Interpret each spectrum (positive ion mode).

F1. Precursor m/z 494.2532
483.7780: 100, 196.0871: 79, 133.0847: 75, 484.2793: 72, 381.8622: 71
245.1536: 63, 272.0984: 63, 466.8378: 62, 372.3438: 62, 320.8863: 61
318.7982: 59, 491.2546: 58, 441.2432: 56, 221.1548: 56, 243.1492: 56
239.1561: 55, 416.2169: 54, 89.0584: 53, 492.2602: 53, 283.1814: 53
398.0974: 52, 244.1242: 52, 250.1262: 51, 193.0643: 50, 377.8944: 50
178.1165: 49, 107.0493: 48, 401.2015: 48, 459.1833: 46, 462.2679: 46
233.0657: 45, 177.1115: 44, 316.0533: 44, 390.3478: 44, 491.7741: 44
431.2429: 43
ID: Tentative composition C20H41NNaO11+. This ion alone may not settle the call. Retention time: 204 s.

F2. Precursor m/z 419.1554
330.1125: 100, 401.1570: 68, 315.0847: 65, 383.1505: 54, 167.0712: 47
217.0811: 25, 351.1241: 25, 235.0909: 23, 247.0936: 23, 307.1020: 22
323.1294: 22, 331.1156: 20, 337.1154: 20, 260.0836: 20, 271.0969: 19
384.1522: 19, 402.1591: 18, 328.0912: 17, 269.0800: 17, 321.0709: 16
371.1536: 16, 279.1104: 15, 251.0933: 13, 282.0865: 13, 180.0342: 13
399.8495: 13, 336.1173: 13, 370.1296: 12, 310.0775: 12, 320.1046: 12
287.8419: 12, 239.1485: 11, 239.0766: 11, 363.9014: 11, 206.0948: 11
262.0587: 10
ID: Losses from the precursor: CH4S to 371.1536, C3H9NO2 to 328.0912. Retention time: 218 s.

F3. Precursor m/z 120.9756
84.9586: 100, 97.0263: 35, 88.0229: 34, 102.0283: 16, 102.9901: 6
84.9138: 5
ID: Reads as inorganic or metal-containing ion. A better scan would help confirm this. Confidence 0.78. Retention time: 238 s.

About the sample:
Source: Homo sapiens
Instrument: maXis
Preparation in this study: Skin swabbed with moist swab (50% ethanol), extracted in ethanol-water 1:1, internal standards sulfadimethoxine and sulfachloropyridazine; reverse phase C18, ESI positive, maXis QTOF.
Extract: ethanol-water 1:1
Material: facial skin swab
Clinical group: healthy
Method: C18 reverse phase, ESI positive, maXis
Data set: Shiseido skin samples
